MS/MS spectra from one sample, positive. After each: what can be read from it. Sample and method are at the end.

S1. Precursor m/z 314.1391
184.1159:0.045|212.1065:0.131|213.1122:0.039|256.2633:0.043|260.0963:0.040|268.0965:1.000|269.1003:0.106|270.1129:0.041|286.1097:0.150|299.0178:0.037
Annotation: Likely Coumarin 314, CCOC(=O)c1cc2cc3c4c(c2oc1=O)CCCN4CCC3 (C18H19NO4, [M+H]+). This scan alone may not settle the call. (p = 0.81). Observed at 5.6 min.
Peak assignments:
  270.1129 C16H16NO3+ (loss of C2H4O)
  268.0965 C16H14NO3+ (loss of C2H6O)
  212.1065 C14H14NO+
Structure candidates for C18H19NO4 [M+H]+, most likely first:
  81% Coumarin 314, CCOC(=O)c1cc2cc3c4c(c2oc1=O)CCCN4CCC3
  19% not listed

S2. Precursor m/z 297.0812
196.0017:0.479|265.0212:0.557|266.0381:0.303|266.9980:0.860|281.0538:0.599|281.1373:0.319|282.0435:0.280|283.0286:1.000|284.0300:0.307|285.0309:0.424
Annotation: Reads as siloxane background ion. This scan alone may not settle the call. (p = 0.93). Observed at 6.2 min.

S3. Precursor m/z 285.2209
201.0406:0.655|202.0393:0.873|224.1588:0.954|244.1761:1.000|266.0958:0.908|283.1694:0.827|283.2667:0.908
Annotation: Tentative composition C20H29O+. May be an in-source fragment. Observed at 6.7 min.

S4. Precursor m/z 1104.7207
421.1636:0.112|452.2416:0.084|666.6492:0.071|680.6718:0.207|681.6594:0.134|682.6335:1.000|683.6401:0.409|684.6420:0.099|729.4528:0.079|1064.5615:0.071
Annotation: C54H107NO19P+; most likely C54H106NO19P as [M+H]+. No structure assigned. This scan alone may not settle the call. (p = 0.70). Observed at 7.6 min.
Peak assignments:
  729.4528 C35H70O13P+
  682.6335 C42H84NO5+
Structure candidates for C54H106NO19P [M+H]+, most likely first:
  24% MIPC-D (C24), CCCCCCCCCCCCCCCCCCCCCC(O)C(O)C(=O)NC(COP(=O)(O)OC1C(O)C(O)C(O)C(O)C1OC1OC(CO)C(O)C(O)C1O)C(O)C(O)CCCCCCCCCCCCCC
  76% not listed

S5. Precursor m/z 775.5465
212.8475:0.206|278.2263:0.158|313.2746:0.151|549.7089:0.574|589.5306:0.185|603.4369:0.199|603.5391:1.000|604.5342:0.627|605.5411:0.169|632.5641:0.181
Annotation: Tentative composition C42H80O10P+. Observed at 7.7 min.

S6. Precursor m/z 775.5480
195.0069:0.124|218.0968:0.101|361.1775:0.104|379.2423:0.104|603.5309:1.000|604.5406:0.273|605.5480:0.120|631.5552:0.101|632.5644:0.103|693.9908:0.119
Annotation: Composition C42H80O10P+; not identified further. Observed at 7.8 min.

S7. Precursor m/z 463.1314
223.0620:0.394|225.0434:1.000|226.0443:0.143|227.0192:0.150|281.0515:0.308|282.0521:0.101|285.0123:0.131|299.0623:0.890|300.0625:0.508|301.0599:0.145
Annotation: No confident formula. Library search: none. Observed at 7.8 min.

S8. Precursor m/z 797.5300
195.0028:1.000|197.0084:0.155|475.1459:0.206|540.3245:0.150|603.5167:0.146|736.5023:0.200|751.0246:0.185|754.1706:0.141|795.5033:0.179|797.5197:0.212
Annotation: Tentative composition C42H79NaO10P+. Observed at 8.0 min.

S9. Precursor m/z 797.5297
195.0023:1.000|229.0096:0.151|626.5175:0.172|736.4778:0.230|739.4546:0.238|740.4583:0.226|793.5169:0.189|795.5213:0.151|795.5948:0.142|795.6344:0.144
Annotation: Tentative composition C42H79NaO10P+. Observed at 8.1 min.
Peak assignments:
  740.4583 C38H70NaO10P+•
  739.4546 C38H69NaO10P+ (loss of C4H10)
  195.0023 C3H9NaO6P+

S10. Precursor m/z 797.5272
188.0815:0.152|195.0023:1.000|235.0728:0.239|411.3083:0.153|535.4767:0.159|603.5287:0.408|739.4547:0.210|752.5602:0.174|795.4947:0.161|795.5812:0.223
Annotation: Tentative composition C42H79NaO10P+. Observed at 8.3 min.
Peak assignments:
  739.4547 C38H69NaO10P+ (loss of C4H10)
  195.0023 C3H9NaO6P+
  188.0815 C10H13NaO2+•

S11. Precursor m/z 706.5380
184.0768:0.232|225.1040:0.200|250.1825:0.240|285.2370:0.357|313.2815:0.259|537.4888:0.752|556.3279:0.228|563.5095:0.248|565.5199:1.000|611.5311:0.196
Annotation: Composition C38H77NO8P+; not identified further. This scan alone may not settle the call. Observed at 8.5 min.

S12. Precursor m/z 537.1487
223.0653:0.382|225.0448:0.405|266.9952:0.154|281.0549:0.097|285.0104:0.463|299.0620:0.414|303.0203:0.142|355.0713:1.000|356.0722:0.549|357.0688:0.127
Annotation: Reads as siloxane background ion. (p = 0.95). Observed at 8.5 min.

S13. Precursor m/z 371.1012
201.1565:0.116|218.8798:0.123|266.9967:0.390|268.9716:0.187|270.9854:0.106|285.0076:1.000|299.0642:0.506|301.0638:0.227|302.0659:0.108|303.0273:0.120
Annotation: Reads as siloxane background ion. This scan alone may not settle the call. (p = 0.93). Observed at 8.5 min.

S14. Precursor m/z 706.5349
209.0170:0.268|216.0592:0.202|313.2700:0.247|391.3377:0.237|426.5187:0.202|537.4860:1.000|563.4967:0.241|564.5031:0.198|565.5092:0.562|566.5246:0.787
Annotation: Composition C38H77NO8P+; not identified further. This scan alone may not settle the call. Observed at 8.6 min.

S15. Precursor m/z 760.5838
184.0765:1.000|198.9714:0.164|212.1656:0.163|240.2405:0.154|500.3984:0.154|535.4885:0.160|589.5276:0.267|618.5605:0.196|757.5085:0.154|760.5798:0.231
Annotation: Likely the lipid PC 34:1 (C42H82NO8P, [M+H]+). Observed at 8.7 min.

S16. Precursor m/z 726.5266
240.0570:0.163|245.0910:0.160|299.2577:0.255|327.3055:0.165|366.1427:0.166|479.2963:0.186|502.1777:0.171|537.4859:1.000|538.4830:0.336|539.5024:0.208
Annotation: Tentative composition C37H77NO10P+. (p = 0.57). Observed at 8.8 min.
Peak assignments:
  539.5024 C34H67O4+
  538.4830 C33H64NO4+
  537.4859 C34H65O4+
  327.3055 C24H39+
  299.2577 C18H35O3+

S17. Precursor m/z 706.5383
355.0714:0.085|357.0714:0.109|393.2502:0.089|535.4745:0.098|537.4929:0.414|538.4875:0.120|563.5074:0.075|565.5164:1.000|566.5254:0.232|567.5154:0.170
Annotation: Tentative composition C38H77NO8P+. Likely class: Glycerophospholipids. (p = 0.88). Observed at 8.9 min.
Peak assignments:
  565.5164 C36H69O4+

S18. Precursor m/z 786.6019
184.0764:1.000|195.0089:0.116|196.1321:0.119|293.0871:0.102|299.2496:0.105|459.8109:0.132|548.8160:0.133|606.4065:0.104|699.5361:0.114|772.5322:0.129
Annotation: Tentative composition C44H85NO8P+. Likely class: Glycerophospholipids. (p = 0.74). Observed at 8.9 min.
Peak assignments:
  699.5361 C43H74NO4P+•
  196.1321 C11H18NO2+
  184.0764 C12H10NO+

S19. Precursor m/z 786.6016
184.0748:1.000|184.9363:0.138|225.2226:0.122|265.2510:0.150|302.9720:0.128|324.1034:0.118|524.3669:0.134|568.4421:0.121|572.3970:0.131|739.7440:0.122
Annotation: Tentative composition C44H85NO8P+. Observed at 8.9 min.

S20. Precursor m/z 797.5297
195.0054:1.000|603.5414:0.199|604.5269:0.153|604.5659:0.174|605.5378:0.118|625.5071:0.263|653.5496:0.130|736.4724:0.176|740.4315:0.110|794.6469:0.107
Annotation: C42H79NaO10P+; most likely C42H79O10P as [M+Na]+. No structure assigned. Likely class: Glycerophospholipids. (p = 0.74). Observed at 9.0 min.

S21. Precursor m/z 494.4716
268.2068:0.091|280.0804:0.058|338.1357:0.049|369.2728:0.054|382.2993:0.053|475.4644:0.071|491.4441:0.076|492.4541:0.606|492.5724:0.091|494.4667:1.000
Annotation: Candidate ion formulas, none certain: C35H60N+ (score 0.23, explains 25%). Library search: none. Observed at 9.0 min.

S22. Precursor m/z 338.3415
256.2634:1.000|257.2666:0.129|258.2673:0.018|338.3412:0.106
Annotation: Likely N-cyclohexylhexadecanamide, CCCCCCCCCCCCCCCC(=O)NC1CCCCC1 or a close isomer (C22H43NO, [M+H]+). Likely class: Fatty Acyls. (p = 0.74). Observed at 9.1 min.
Peak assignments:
  338.3412 precursor
  256.2634 C16H34NO+ (loss of C6H10)
Structure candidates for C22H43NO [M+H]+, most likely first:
  74% N-cyclohexylhexadecanamide, CCCCCCCCCCCCCCCC(=O)NC1CCCCC1
  26% not listed

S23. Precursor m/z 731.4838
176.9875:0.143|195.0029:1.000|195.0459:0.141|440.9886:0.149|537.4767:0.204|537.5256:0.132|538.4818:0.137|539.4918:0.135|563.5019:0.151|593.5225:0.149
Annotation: Tentative composition C37H73NaO10P+. Observed at 9.1 min.
Peak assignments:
  537.5256 C35H69O3+
  195.0029 C3H9NaO6P+

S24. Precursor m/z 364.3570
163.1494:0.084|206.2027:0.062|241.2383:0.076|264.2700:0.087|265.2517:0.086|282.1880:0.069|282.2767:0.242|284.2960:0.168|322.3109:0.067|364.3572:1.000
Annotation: Tentative composition C24H46NO+. This scan alone may not settle the call. Observed at 9.2 min.

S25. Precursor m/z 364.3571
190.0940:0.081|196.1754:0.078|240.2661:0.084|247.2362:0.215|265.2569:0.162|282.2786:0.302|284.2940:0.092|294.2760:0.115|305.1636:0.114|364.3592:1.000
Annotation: Tentative composition C24H46NO+. Observed at 9.2 min.

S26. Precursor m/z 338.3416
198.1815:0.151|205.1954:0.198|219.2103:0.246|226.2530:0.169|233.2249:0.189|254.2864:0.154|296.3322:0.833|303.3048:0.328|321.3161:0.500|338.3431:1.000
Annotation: Composition C22H44NO+; not identified further. This scan alone may not settle the call. Observed at 9.3 min.

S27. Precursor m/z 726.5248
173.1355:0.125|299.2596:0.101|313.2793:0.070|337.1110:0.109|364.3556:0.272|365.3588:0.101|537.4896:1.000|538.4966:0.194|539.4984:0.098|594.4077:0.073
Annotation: Tentative composition C37H77NO10P+. (p = 0.57). Observed at 9.3 min.
Peak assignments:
  537.4896 C34H65O4+
  364.3556 C24H46NO+
  299.2596 C21H33N+•

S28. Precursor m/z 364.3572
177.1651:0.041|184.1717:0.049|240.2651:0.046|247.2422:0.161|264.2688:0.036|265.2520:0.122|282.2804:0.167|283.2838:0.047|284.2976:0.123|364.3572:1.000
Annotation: Tentative composition C24H46NO+. This scan alone may not settle the call. Observed at 9.3 min.

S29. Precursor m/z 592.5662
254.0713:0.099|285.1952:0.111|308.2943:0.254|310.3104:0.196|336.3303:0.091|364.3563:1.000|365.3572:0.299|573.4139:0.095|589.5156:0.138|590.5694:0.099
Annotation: Tentative composition C38H74NO3+. (p = 0.66). Observed at 9.3 min.
Peak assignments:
  364.3563 C24H46NO+
  310.3104 C20H40NO+
  308.2943 C20H38NO+

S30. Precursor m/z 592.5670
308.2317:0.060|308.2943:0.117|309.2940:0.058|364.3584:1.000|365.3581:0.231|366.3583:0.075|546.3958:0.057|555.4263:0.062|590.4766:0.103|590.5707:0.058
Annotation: Tentative composition C38H74NO3+. (p = 0.69). Observed at 9.3 min.
Peak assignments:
  364.3584 C24H46NO+
  308.2943 C20H38NO+

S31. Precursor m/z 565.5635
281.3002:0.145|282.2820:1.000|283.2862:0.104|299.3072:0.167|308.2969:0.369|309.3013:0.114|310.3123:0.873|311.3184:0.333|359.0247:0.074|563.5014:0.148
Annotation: Composition C36H73N2O2+; not identified further. This scan alone may not settle the call. Observed at 9.4 min.

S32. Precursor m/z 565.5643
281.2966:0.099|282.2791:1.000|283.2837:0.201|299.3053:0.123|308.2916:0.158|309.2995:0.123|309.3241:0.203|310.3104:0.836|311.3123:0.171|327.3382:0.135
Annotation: Likely N-[2-(hexadecanoylamino)ethyl]octadecanamide, CCCCCCCCCCCCCCCCCC(=O)NCCNC(=O)CCCCCCCCCCCCCCC or a close isomer (C36H72N2O2, [M+H]+). Likely class: Fatty Acyls. This scan alone may not settle the call. (p = 0.74). Observed at 9.4 min.
Peak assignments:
  327.3382 C20H43N2O+
  310.3104 C20H40NO+
  299.3053 C18H39N2O+
  282.2791 C18H36NO+
Structure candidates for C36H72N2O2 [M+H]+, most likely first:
  74% N-[2-(hexadecanoylamino)ethyl]octadecanamide, CCCCCCCCCCCCCCCCCC(=O)NCCNC(=O)CCCCCCCCCCCCCCC
  26% not listed

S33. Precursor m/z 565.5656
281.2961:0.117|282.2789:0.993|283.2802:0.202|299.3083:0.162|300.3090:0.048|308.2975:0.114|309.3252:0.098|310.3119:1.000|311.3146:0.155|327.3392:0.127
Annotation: Composition C36H73N2O2+; not identified further. This scan alone may not settle the call. Observed at 9.4 min.

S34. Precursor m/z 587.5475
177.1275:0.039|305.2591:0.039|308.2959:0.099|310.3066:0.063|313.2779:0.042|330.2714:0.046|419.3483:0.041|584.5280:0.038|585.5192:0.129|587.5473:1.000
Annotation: Composition C36H72N2NaO2+; not identified further. This ion alone may not settle the call. Observed at 9.4 min.

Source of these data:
MS platform: maXis
Run type: blank
Method: C18 reversed phase, ESI, maXis Q-TOF
Study: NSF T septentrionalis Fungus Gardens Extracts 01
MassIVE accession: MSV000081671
